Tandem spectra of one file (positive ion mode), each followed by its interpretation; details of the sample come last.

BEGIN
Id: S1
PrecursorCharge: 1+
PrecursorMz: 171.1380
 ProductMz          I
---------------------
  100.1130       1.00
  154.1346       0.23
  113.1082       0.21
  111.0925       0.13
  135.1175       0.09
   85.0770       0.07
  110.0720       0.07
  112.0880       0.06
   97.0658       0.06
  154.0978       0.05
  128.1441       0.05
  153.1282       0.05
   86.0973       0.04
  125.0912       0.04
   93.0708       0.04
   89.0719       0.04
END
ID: Ion C10H19O2+, likely [M+H]+ of C10H18O2; structure open. Some main peaks are unassigned, so the spectrum may be mixed. It comes off at 476 s.

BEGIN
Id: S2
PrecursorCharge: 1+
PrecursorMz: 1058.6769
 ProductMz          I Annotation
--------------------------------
 1058.6771       1.00 C53H93N7NaO13+ precursor
  391.2700       0.30
  481.2615       0.20
  320.2311       0.14 C13H30N5O4+
  463.2533       0.14
   91.9221       0.09
  671.4716       0.09
  707.4280       0.07
  742.5056       0.07
  594.3453       0.06
  773.7896       0.05
  814.4962       0.05
  584.1290       0.05
  775.5647       0.05
  299.0626       0.05
  134.1370       0.05
  282.7730       0.05
  176.0780       0.04
END
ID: Ion C53H93N7NaO13+, likely [M+Na]+ of C53H93N7O13; structure open. It comes off at 482 s.
Candidates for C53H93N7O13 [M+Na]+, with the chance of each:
- Surfactin C, CC(C)CCCCCCCCCC1CC(O)=NC(CCC(=O)O)C(O)=NC(CC(C)C)C(O)=NC(CC(C)C)C(O)=NC(C(C)C)C(O)=NC(CC(=O)O)C(O)=NC(CC(C)C)C(O)=NC(CC(C)C)C(=O)O1 0.18
- CC(C)CCCCCCCCCCC1OC(=O)C(CC(C)C)NC(=O)C(CC(C)C)NC(=O)C(CC(=O)O)NC(=O)C(C(C)C)NC(=O)C(CC(C)C)NC(=O)C(CC(C)C)NC(=O)C(CCC(=O)O)NC1=O 0.10
- CCCCCCCCCCCCC1CC(=O)NC(CCC(=O)O)C(=O)NC(CC(C)C)C(=O)NC(CC(C)C)C(=O)NC(C(C)C)C(=O)NC(CC(=O)O)C(=O)NC(CC(C)C)C(=O)NC(CC(C)C)C(=O)O1 0.07
- CCC(C)CCCCCCCCC1CC(O)=NC(CCC(=O)O)C(O)=NC(CC(C)C)C(O)=NC(CC(C)C)C(O)=NC(C(C)C)C(O)=NC(CC(=O)O)C(O)=NC(CC(C)C)C(O)=NC(CC(C)C)C(=O)O1 0.06
- CCC(C)CCCCCCCCC1CC(=O)NC(CCC(=O)O)C(=O)NC(CC(C)C)C(=O)NC(CC(C)C)C(=O)NC(C(C)C)C(=O)NC(CC(=O)O)C(=O)NC(CC(C)C)C(=O)NC(C(C)CC)C(=O)O1 0.05
- none of these 0.54

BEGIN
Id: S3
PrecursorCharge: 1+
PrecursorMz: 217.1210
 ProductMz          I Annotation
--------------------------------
  217.1204       1.00 C10H13N6+ precursor
  176.0934       0.60 C8H10N5+ (C2H3N lost)
  175.0998       0.40 C9H11N4+ (CH2N2 lost)
  135.0669       0.35 C6H7N4+ (C4H6N2 lost)
  149.0829       0.31 C7H9N4+ (C3H4N2 lost)
  134.0718       0.31 C7H8N3+ (C3H5N3 lost)
  177.1012       0.29 C8H11N5+•
  100.0402       0.26
  110.0721       0.19  C5H8N3+
  200.0935       0.18 C10H10N5+ (NH3 lost)
  136.0748       0.17 C6H8N4+•
  175.0842       0.17
  108.0565       0.15  C5H6N3+
  122.0722       0.14 C6H8N3+ (C4H5N3 lost)
  118.0658       0.13
  190.1090       0.12 C9H12N5+ (HCN lost)
  158.0602       0.11 C8H6N4+•
   81.0457       0.11  C4H5N2+
END
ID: Best ion formula, uncertain: C10H13N6+. It comes off at 480 s.

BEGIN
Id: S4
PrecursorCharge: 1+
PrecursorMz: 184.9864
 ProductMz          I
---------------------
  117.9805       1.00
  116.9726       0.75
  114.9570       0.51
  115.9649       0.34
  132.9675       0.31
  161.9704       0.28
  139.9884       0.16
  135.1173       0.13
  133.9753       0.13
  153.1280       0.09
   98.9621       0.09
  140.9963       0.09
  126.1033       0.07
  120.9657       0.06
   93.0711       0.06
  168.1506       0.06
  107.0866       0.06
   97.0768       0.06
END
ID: Likely inorganic or metal-containing ion. It comes off at 487 s.

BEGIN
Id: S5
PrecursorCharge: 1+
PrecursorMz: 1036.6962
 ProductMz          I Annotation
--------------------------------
   86.0973       1.00  C5H12N+
  199.1820       0.29 C11H23N2O+
  685.4481       0.26 C39H61N2O8+
  370.2594       0.26
  227.1773       0.22 C12H23N2O2+
  201.1242       0.21 C9H17N2O3+
  352.2479       0.21 C16H30N7O2+
   84.0452       0.21  C4H6NO+
  441.2709       0.14
  102.0560       0.13 C4H8NO2+
  483.3462       0.13
  328.1883       0.13 C15H26N3O5+
  229.1198       0.12 C10H17N2O4+
  342.2038       0.10 C16H28N3O5+
  130.0502       0.10 C5H8NO3+
  465.3321       0.10
  306.2416       0.08
  395.2662       0.08
END
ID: Ion C53H94N7O13+, likely [M+H]+ of C53H93N7O13; structure open. Class: Peptidomimetics. It comes off at 482 s.
Candidates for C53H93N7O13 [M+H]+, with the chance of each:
- Surfactin C, CC(C)CCCCCCCCCC1CC(O)=NC(CCC(=O)O)C(O)=NC(CC(C)C)C(O)=NC(CC(C)C)C(O)=NC(C(C)C)C(O)=NC(CC(=O)O)C(O)=NC(CC(C)C)C(O)=NC(CC(C)C)C(=O)O1 0.30
- CCCCCCCCCCCCC1CC(=O)NC(CCC(=O)O)C(=O)NC(CC(C)C)C(=O)NC(CC(C)C)C(=O)NC(C(C)C)C(=O)NC(CC(=O)O)C(=O)NC(CC(C)C)C(=O)NC(CC(C)C)C(=O)O1 0.15
- CC(C)CCCCCCCCCCC1OC(=O)C(CC(C)C)NC(=O)C(CC(C)C)NC(=O)C(CC(=O)O)NC(=O)C(C(C)C)NC(=O)C(CC(C)C)NC(=O)C(CC(C)C)NC(=O)C(CCC(=O)O)NC1=O 0.07
- CCC(C)CCCCCCCCC1CC(O)=NC(CCC(=O)O)C(O)=NC(CC(C)C)C(O)=NC(CC(C)C)C(O)=NC(C(C)C)C(O)=NC(CC(=O)O)C(O)=NC(CC(C)C)C(O)=NC(CC(C)C)C(=O)O1 0.06
- CCC(C)CCCCCCCCC1CC(=O)NC(CCC(=O)O)C(=O)NC(CC(C)C)C(=O)NC(CC(C)C)C(=O)NC(C(C)C)C(=O)NC(CC(=O)O)C(=O)NC(CC(C)C)C(=O)NC(C(C)CC)C(=O)O1 0.05
- none of these 0.37

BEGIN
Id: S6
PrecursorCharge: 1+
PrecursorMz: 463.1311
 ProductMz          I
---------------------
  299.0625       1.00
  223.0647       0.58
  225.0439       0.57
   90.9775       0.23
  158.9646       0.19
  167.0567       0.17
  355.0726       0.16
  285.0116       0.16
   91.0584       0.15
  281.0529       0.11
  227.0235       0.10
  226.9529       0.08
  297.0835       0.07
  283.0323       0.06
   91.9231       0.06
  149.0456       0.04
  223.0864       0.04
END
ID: Formula: undetermined. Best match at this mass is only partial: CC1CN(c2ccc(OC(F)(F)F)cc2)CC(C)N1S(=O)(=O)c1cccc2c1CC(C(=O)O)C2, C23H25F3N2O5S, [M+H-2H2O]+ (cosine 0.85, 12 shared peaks). It comes off at 464 s.

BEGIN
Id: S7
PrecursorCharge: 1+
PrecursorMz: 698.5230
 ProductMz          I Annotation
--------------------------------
  491.3752       1.00 C30H51O5+
  109.1020       0.98   C8H13+
  383.2444       0.95 C21H35O6+
  173.1181       0.31 C9H17O3+
   95.0865       0.18   C7H11+
   81.0708       0.16    C6H9+
  155.1073       0.12 C9H15O2+
  229.1441       0.10 C12H21O4+
  119.0862       0.08   C9H11+
  263.2382       0.08 C18H31O+
   93.0708       0.07    C7H9+
   83.0865       0.06   C6H11+
  137.0968       0.05  C9H13O+
  123.1176       0.05   C9H15+
   91.0551       0.04    C7H7+
  107.0862       0.04   C8H11+
  133.1021       0.04  C10H13+
END
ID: Best ion formula, uncertain: C39H72NO9+. It comes off at 481 s.

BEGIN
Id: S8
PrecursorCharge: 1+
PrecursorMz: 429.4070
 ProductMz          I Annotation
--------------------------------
  338.3430       1.00 C22H44NO+ (C3H9NO2 lost)
  321.3164       0.17 C22H41O+
   97.1020       0.12   C7H13+
   83.0865       0.12   C6H11+
  303.3061       0.11  C22H39+
   95.0864       0.08   C7H11+
   81.0708       0.08    C6H9+
  111.1177       0.07   C8H15+
  109.1021       0.07   C8H13+
  135.1176       0.06  C10H15+
  149.1333       0.06  C11H17+
  121.1018       0.06   C9H13+
  114.0921       0.05 C6H12NO+
END
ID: Best ion formula, uncertain: C25H53N2O3+. It comes off at 487 s.

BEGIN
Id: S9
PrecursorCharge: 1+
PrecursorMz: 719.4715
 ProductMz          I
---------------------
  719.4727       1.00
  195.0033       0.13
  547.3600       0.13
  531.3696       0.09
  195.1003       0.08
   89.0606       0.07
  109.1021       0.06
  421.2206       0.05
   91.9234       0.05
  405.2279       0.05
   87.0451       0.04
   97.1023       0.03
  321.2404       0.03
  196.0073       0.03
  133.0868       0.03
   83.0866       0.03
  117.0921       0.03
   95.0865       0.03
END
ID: Small ions: 133.0868 C6H13O3+, 117.0921 C6H13O2+, 109.1021 C8H13+, 97.1023 C7H13+, 95.0865 C7H11+, 89.0606 C4H9O2+, 87.0451 C4H7O2+. Formula: undetermined. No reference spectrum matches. It comes off at 472 s.

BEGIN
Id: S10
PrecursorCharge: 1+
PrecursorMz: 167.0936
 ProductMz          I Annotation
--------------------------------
  125.0828       1.00 C5H9N4+ (C2H2O lost)
  150.1032       0.21
  167.0934       0.15 C7H11N4O+ precursor
  109.0768       0.15 C6H9N2+ (CH2N2O lost)
  124.0877       0.08 C6H10N3+ (HNCO lost)
  126.1032       0.08
  111.0924       0.06 C6H11N2+ (CN2O lost)
   85.0770       0.04 C4H9N2+ (C3H2N2O lost)
  112.0877       0.04 C5H10N3+ (C2HNO lost)
   83.0613       0.04 C4H7N2+ (C3H4N2O lost)
  110.0846       0.04
END
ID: Ion C7H11N4O+, likely [M+H]+ of C7H10N4O; structure open. Class: Organonitrogen compounds. It comes off at 484 s.
Candidates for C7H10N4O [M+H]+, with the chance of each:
- CC(=O)Nc1nc(C)nc(C)n1 (in silico) 0.09
- CC(=O)Nc1nnc(C)c(C)n1 (in silico) 0.05
- N-(4-amino-2-methylpyrimidin-5-yl)acetamide, CC(=O)Nc1cnc(C)nc1N 0.04
- none of these 0.82

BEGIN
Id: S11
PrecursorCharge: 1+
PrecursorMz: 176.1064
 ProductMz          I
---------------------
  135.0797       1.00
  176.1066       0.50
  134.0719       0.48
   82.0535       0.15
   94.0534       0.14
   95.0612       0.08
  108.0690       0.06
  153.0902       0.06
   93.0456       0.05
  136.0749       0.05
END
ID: Small ions: 134.0719 C7H8N3+. Formula: undetermined. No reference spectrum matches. It comes off at 478 s.

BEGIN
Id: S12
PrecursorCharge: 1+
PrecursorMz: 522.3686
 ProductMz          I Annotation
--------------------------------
  153.1281       1.00 C10H17O+
  171.1386       0.87 C10H19O2+
  135.1173       0.36  C10H15+
   85.0293       0.14  C4H5O2+
  189.1496       0.11 C10H21O3+
  107.0862       0.07   C8H11+
   95.0863       0.06   C7H11+
   97.0656       0.06   C6H9O+
  129.0553       0.05  C6H9O3+
  109.1021       0.05   C8H13+
   93.0707       0.05    C7H9+
END
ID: Ion C26H52NO9+, likely [M+NH4]+ of C26H48O9; structure open. It comes off at 479 s.
Candidates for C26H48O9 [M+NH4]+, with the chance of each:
- Rha-C10-C10, CCCCCCCC(CC(=O)O)OC(=O)CC(CCCCCCC)OC1OC(C)C(O)C(O)C1O 0.30
- none of these 0.70

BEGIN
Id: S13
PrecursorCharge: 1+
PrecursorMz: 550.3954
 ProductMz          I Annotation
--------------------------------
  153.1280       1.00 C10H17O+
  171.1387       0.77 C10H19O2+
  181.1594       0.69 C12H21O+
  199.1701       0.65 C12H23O2+
  163.1488       0.50  C12H19+
  135.1175       0.45  C10H15+
   85.0292       0.28  C4H5O2+
  107.0862       0.17   C8H11+
   97.0657       0.16   C6H9O+
   95.0864       0.14   C7H11+
   81.0708       0.13    C6H9+
   83.0864       0.13   C6H11+
  129.0553       0.11  C6H9O3+
   93.0709       0.10    C7H9+
  189.1494       0.10 C10H21O3+
  111.0810       0.09  C7H11O+
   97.1021       0.09   C7H13+
  109.1019       0.08   C8H13+
END
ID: Ion C28H56NO9+, likely [M+NH4]+ of C28H52O9; structure open. It comes off at 465 s.
Candidates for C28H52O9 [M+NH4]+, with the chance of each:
- CCCCCCCCCC(CC(=O)OC(CCCCCCC)CC(=O)O)OC1OC(C)C(O)C(O)C1O 0.26
- CCCCCCCCCC(CC(=O)O)OC(=O)CC(CCCCCCC)OC1OC(C)C(O)C(O)C1O 0.25
- none of these 0.49

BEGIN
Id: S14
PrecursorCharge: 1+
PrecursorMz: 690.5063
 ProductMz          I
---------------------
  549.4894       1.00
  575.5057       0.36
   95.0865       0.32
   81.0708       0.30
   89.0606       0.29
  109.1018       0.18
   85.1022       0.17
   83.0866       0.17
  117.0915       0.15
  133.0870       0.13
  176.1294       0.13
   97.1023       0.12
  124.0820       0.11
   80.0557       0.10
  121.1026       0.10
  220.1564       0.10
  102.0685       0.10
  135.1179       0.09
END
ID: Small ions: 135.1179 C10H15+, 133.0870 C6H13O3+, 117.0915 C6H13O2+, 109.1018 C8H13+, 95.0865 C7H11+, 89.0606 C4H9O2+, 81.0708 C6H9+. Formula: undetermined. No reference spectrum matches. It comes off at 464 s.

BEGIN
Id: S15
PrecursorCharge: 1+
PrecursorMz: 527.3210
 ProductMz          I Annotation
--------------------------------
  527.3210       1.00 C26H48NaO9+ precursor
  381.2628       0.25 C20H38NaO5+
  211.1318       0.21 C10H20NaO3+
  357.1896       0.21 C16H30NaO7+
  261.1685       0.04
  505.0285       0.03
  260.1671       0.02
  495.8372       0.02
  436.6650       0.02
  384.2468       0.02
  296.0363       0.02
  515.5176       0.02
  118.8895       0.02
END
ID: [M+Na]+ of C26H48O9; a weak lead is Rha-C10-C10, CCCCCCCC(CC(=O)O)OC(=O)CC(CCCCCCC)OC1OC(C)C(O)C(O)C1O or something close to it. Class: Fatty Acyls. It comes off at 472 s.
Candidates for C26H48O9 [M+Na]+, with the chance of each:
- Rha-C10-C10, CCCCCCCC(CC(=O)O)OC(=O)CC(CCCCCCC)OC1OC(C)C(O)C(O)C1O 0.61
- none of these 0.39

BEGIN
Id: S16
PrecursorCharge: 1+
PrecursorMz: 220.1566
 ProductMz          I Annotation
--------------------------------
  220.1567       1.00 C11H18N5+ precursor
  179.0936       0.55
  137.0828       0.41 C6H9N4+ (C5H9N lost)
  203.1299       0.37 C11H15N4+ (NH3 lost)
  177.1141       0.35
  136.0873       0.32 C7H10N3+ (C4H8N2 lost)
  162.1034       0.32 C9H12N3+ (C2H6N2 lost)
  109.0770       0.30  C6H9N2+
  111.0925       0.27 C6H11N2+
  138.1031       0.27 C7H12N3+ (C4H6N2 lost)
  179.1290       0.27
   97.0769       0.25  C5H9N2+
  112.0877       0.25 C5H10N3+
  124.0876       0.23 C6H10N3+ (C5H8N2 lost)
  161.0825       0.23 C8H9N4+ (C3H9N lost)
  123.0924       0.21 C7H11N2+ (C4H7N3 lost)
  178.1095       0.20 C8H12N5+ (C3H6 lost)
   95.0613       0.19  C5H7N2+
END
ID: Best ion formula, uncertain: C11H18N5+. It comes off at 486 s.

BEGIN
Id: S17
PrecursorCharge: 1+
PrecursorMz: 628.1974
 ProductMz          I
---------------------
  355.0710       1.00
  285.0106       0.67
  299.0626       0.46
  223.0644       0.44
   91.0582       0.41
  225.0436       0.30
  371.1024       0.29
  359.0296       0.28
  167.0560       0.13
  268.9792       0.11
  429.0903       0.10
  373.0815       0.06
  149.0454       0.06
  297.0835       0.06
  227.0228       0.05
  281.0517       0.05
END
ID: Likely siloxane background ion. It comes off at 489 s.

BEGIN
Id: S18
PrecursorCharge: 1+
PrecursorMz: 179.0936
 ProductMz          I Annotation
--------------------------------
  137.0827       1.00 C6H9N4+ (C2H2O lost)
   95.0612       0.29 C5H7N2+ (C3H4N2O lost)
  179.0939       0.28 C8H11N4O+ precursor
  138.1031       0.26
  136.0875       0.20 C7H10N3+ (HNCO lost)
  162.1031       0.19
   97.0769       0.15 C5H9N2+ (C3H2N2O lost)
  121.0767       0.11 C7H9N2+ (CH2N2O lost)
  111.0924       0.10 C6H11N2+ (C2N2O lost)
  110.0721       0.10 C5H8N3+ (C3H3NO lost)
  138.0669       0.08 C6H8N3O+ (C2H3N lost)
  109.0768       0.07 C6H9N2+ (C2H2N2O lost)
  120.0564       0.07 C6H6N3+ (C2H5NO lost)
   83.0613       0.07 C4H7N2+ (C4H4N2O lost)
  124.0877       0.06 C6H10N3+ (C2HNO lost)
   96.0565       0.06 C4H6N3+ (C4H5NO lost)
  137.1059       0.06
  139.1111       0.05
END
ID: Ion C8H11N4O+, likely [M+H]+ of C8H10N4O; structure open. It comes off at 484 s.

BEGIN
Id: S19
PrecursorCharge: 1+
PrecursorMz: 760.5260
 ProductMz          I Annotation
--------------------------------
  109.1020       1.00   C8H13+
  383.2444       0.89 C21H35O6+
  491.3755       0.68 C30H51O5+
  173.1182       0.26 C9H17O3+
   81.0708       0.22    C6H9+
   95.0864       0.21   C7H11+
  155.1073       0.14 C9H15O2+
  154.1232       0.13 C9H16NO+
  229.1440       0.12 C12H21O4+
  680.5156       0.12 C39H70NO8+ (CH4O4 lost)
  119.0861       0.11   C9H11+
   91.0552       0.10    C7H7+
   93.0707       0.09    C7H9+
  107.0864       0.09   C8H11+
  663.4839       0.08
  121.1020       0.08   C9H13+
  123.1177       0.08   C9H15+
   79.0552       0.08    C6H7+
END
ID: Best ion formula, uncertain: C40H74NO12+. It comes off at 472 s.

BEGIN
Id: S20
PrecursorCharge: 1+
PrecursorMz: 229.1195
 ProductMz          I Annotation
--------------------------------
  229.1202       1.00 C11H13N6+ precursor
  147.0674       0.74 C7H7N4+ (C4H6N2 lost)
  188.0932       0.70 C9H10N5+ (C2H3N lost)
  188.1067       0.59 C10H12N4+•
  187.0988       0.51 C10H11N4+ (CH2N2 lost)
  181.0980       0.27
  106.0409       0.26  C5H4N3+
  161.0826       0.26 C8H9N4+ (C3H4N2 lost)
  189.1015       0.21 C9H11N5+•
  202.1097       0.21 C10H12N5+ (HCN lost)
  149.0832       0.15 C7H9N4+ (C4H4N2 lost)
  110.0721       0.15  C5H8N3+
  122.0721       0.14  C6H8N3+
  212.0935       0.14 C11H10N5+ (NH3 lost)
  146.0719       0.14 C8H8N3+ (C3H5N3 lost)
   81.0456       0.13  C4H5N2+
  147.0796       0.12 C8H9N3+•
  163.0986       0.11 C8H11N4+ (C3H2N2 lost)
END
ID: Best ion formula, uncertain: C11H13N6+. It comes off at 483 s.

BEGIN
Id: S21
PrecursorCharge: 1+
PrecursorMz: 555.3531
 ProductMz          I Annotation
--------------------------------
  555.3538       1.00 C28H52NaO9+ precursor
  409.2950       0.24 C22H42NaO5+
  211.1317       0.17 C10H20NaO3+
  357.1894       0.15 C16H30NaO7+
  176.1285       0.05
  117.0921       0.05 C6H13O2+
  187.0582       0.04 C6H12NaO5+
  239.1624       0.04 C12H24NaO3+
   85.1020       0.04   C6H13+
  408.7676       0.04
  352.2654       0.03
  205.8888       0.03
  114.0922       0.03
END
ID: [M+Na]+ of C28H52O9; a weak lead is CCCCCCCCCC(CC(=O)O)OC(=O)CC(CCCCCCC)OC1OC(C)C(O)C(O)C1O or something close to it. It comes off at 467 s.
Candidates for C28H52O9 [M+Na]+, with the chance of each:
- CCCCCCCCCC(CC(=O)O)OC(=O)CC(CCCCCCC)OC1OC(C)C(O)C(O)C1O 0.35
- CCCCCCCCCC(CC(=O)OC(CCCCCCC)CC(=O)O)OC1OC(C)C(O)C(O)C1O 0.05
- none of these 0.60

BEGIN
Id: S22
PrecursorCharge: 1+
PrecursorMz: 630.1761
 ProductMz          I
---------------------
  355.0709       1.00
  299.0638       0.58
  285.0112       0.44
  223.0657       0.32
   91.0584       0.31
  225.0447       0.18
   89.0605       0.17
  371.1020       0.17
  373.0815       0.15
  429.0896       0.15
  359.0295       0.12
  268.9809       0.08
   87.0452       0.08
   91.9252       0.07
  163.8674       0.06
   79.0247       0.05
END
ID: Likely siloxane background ion. It comes off at 469 s.

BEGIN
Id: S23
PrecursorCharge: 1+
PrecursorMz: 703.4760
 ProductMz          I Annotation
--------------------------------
  703.4789       1.00 C39H68NaO9+ precursor
  531.3700       0.28
  405.2257       0.16 C21H34NaO6+
  109.1020       0.11   C8H13+
  309.8768       0.05
   81.0709       0.05    C6H9+
  307.2378       0.04
  638.1769       0.04
  479.3790       0.04
  309.9064       0.04
  127.8667       0.03
  133.0858       0.03
END
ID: Best ion formula, uncertain: C39H68NaO9+. It comes off at 481 s.

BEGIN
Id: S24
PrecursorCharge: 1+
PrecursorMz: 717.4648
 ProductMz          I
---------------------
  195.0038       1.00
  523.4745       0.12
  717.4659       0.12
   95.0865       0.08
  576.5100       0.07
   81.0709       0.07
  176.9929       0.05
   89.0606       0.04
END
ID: Small ions: 95.0865 C7H11+, 81.0709 C6H9+. Formula: undetermined. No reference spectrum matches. It comes off at 463 s.

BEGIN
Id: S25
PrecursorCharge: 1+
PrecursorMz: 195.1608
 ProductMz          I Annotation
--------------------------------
  195.1615       1.00 C10H19N4+ precursor
  178.1340       0.62 C10H16N3+ (NH3 lost)
  136.0874       0.61 C7H10N3+ (C3H9N lost)
  137.1078       0.58 C8H13N2+ (C2H6N2 lost)
  111.0925       0.54 C6H11N2+ (C4H8N2 lost)
  149.0828       0.52
  152.1187       0.48 C8H14N3+ (C2H5N lost)
   89.0606       0.45
  124.0875       0.42 C6H10N3+ (C4H9N lost)
   97.0769       0.39 C5H9N2+ (C5H10N2 lost)
  109.0767       0.37 C6H9N2+ (C4H10N2 lost)
  112.0879       0.37 C5H10N3+ (C5H9N lost)
   95.0611       0.30  C5H7N2+
   83.0613       0.29  C4H7N2+
  110.0721       0.27 C5H8N3+ (C5H11N lost)
  150.0668       0.25
  108.0563       0.24 C5H6N3+ (C5H13N lost)
  125.0716       0.23
END
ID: Best ion formula, uncertain: C10H19N4+. It comes off at 489 s.

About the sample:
MS platform: Q Exactive
Run type: blank
Project: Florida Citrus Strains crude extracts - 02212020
